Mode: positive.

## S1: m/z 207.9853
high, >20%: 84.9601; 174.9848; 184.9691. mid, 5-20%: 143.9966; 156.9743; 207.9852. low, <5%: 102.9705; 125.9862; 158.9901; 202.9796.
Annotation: Reads as inorganic or metal-containing ion. (p = 0.80). Eluted at 0.4 min.

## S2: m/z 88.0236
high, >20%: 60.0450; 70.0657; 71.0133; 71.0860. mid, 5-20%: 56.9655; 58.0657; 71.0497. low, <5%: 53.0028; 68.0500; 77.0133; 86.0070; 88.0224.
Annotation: Formula: undetermined. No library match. Eluted at 0.4 min.

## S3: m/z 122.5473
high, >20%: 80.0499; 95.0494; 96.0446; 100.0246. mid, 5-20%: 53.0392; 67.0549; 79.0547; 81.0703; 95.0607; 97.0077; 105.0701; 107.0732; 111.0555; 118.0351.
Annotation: Formula: undetermined. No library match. Eluted at 0.4 min.

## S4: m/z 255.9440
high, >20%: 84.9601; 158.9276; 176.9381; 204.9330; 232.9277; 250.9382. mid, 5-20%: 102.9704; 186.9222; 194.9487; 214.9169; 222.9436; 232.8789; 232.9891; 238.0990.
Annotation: Reads as inorganic or metal-containing ion. (p = 0.80). Eluted at 0.4 min.

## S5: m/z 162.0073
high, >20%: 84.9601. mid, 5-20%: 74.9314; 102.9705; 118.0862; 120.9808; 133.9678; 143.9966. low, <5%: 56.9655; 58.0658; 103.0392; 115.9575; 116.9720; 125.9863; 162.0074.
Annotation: Reads as inorganic or metal-containing ion. (p = 0.80). Eluted at 0.4 min.

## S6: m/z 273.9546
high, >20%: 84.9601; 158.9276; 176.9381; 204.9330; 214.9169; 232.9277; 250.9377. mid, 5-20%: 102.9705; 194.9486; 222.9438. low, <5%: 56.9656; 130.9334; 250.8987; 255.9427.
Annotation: Reads as inorganic or metal-containing ion. (p = 0.80). Eluted at 0.4 min.

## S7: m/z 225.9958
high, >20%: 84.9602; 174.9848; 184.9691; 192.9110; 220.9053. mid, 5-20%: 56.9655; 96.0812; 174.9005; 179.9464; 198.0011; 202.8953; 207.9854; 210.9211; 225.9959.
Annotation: Reads as inorganic or metal-containing ion. (p = 0.80). Eluted at 0.4 min.

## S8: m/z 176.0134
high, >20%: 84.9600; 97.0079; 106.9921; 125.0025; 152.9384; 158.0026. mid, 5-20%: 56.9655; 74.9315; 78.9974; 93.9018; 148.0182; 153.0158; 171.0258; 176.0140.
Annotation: Reads as calcium adduct ion (CaC6H6N3O+). (p = 0.71). Eluted at 0.4 min.

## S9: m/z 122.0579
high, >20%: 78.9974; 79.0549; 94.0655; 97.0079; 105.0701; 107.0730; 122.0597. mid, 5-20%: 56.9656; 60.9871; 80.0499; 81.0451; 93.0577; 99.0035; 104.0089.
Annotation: By mass alone: 81.0451 C4H5N2+, 80.0499 C5H6N+. Formula: undetermined. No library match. Eluted at 0.4 min.

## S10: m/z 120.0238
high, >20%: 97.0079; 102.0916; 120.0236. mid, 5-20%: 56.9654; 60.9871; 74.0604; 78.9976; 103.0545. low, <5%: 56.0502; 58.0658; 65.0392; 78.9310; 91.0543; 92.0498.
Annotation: Formula: undetermined. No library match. Eluted at 0.4 min.

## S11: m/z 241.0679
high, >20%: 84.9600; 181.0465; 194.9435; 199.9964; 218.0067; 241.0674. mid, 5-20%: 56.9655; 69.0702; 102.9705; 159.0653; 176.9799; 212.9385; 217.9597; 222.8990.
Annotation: The ion is C9H14NaO6+. Some main peaks are unassigned, so the spectrum may be mixed. Eluted at 0.4 min.

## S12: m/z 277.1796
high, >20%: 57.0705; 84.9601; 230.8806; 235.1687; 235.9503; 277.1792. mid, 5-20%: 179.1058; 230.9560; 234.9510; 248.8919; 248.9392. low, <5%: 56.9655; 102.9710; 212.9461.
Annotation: Best ion formula, uncertain: C17H25O3+. A better scan would help confirm this. Eluted at 0.4 min.

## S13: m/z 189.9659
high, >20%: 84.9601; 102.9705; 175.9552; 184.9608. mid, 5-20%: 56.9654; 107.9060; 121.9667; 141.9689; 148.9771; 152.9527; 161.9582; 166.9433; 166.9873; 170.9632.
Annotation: Reads as inorganic or metal-containing ion. (p = 0.80). Eluted at 0.5 min.

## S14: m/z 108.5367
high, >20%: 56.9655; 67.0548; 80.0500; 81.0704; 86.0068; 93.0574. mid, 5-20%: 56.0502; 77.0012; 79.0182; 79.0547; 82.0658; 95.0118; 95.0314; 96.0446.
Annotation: Formula: undetermined. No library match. Eluted at 0.5 min.

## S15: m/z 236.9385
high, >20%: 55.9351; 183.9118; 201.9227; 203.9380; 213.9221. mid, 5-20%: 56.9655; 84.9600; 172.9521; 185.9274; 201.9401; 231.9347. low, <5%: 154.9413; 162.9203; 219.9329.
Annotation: Reads as inorganic or metal-containing ion. (p = 0.80). Eluted at 0.5 min.

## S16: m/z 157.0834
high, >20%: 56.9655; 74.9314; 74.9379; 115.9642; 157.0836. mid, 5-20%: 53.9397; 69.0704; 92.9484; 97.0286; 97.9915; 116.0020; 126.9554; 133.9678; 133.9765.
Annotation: Best ion formula, uncertain: C6H14NaO3+. Another ion of the same compound would help confirm this. Some main peaks are unassigned, so the spectrum may be mixed. Eluted at 0.5 min.

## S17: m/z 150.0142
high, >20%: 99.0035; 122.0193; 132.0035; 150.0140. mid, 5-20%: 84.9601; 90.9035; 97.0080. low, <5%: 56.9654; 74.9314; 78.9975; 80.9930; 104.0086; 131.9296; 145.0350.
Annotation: Neutral losses: H2O to 132.0035, CO to 122.0193. Formula: undetermined. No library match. Eluted at 0.5 min.

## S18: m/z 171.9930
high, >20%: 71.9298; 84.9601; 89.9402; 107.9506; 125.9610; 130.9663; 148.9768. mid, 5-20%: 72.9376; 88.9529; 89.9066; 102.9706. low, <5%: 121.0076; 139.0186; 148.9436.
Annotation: Reads as inorganic or metal-containing ion. (p = 0.80). Eluted at 0.5 min.

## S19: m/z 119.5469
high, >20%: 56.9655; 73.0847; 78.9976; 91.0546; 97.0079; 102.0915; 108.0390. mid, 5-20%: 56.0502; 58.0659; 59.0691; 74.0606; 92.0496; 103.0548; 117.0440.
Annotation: Formula: undetermined. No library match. Eluted at 0.5 min.

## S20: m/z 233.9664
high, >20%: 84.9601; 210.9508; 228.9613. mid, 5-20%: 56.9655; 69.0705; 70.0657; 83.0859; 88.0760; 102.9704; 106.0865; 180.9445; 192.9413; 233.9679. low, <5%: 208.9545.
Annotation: Reads as inorganic or metal-containing ion. (p = 0.80). Eluted at 0.5 min.

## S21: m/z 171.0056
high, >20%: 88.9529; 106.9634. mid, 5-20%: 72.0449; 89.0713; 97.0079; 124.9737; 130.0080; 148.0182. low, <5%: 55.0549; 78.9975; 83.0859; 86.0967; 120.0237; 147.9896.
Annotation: Formula: undetermined. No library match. Eluted at 0.5 min.

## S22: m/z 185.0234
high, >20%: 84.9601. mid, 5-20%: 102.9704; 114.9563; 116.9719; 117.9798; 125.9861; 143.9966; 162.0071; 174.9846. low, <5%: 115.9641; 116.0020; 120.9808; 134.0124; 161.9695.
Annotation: Reads as calcium adduct ion (CaC5H9N2O3+). (p = 0.93). Eluted at 0.5 min.

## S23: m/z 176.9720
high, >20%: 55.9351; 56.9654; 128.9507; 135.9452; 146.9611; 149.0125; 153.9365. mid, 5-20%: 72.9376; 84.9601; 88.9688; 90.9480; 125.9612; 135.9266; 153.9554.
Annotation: Reads as inorganic or metal-containing ion. (p = 0.80). Eluted at 0.5 min.

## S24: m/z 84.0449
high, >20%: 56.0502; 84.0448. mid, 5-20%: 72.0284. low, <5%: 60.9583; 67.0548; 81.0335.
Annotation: Neutral losses: CO to 56.0502. By mass alone: 56.0502 C3H6N+. Formula: undetermined. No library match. Eluted at 0.5 min.

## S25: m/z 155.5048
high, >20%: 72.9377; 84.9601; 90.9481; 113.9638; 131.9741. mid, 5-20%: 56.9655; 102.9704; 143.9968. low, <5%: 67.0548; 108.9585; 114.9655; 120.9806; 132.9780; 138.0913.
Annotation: Reads as inorganic or metal-containing ion. (p = 0.80). Eluted at 0.5 min.

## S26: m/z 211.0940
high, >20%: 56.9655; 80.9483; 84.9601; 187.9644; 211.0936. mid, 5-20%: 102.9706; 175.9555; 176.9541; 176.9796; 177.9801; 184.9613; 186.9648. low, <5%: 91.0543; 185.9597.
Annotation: Reads as inorganic or metal-containing ion. (p = 0.80). Eluted at 0.5 min.

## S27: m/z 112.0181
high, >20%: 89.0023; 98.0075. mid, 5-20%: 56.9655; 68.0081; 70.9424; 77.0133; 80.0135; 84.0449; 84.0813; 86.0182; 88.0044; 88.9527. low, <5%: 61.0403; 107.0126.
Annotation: Formula: undetermined. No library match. Eluted at 0.5 min.

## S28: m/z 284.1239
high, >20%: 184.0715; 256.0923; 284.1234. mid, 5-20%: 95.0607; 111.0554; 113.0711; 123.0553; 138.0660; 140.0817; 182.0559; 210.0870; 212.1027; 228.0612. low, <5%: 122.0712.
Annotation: Neutral losses: C2H4 to 256.0923, C4H8 to 228.0612, C6H10O4 to 138.0660, C6H10O5 to 122.0712. Tentative formulas, best first: C12H18N3O5+ 0.74. If right, neutral C12H17N3O5, [M+H]+. Under C12H18N3O5+: peaks explained: 256.0923 C10H14N3O5+, 228.0612 C8H10N3O5+, 212.1027 C9H14N3O3+, 210.0870 C9H12N3O3+, 184.0715 C7H10N3O3+, 182.0559 C7H8N3O3+, 140.0817 C6H10N3O+, 138.0660 C6H8N3O+, 123.0553 C6H7N2O+, 122.0712 C6H8N3+, 113.0711 C5H9N2O+, 111.0554 C5H7N2O+, 95.0607 C5H7N2+. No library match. Eluted at 0.5 min.

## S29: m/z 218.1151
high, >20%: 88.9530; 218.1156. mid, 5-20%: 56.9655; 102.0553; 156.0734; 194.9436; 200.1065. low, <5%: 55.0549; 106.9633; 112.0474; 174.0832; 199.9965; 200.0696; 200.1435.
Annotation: The ion is C11H17NNaO2+. Another ion of the same compound would help confirm this. Eluted at 0.6 min.

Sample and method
Acquired on: Q Exactive Plus
Method: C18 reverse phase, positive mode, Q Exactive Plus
State: CA
Material: backyard soil
Extract: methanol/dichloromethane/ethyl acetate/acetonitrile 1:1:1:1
Setting: city: Ladera Ranch
Study: Universtiy of Oklahoma USA soils 2019
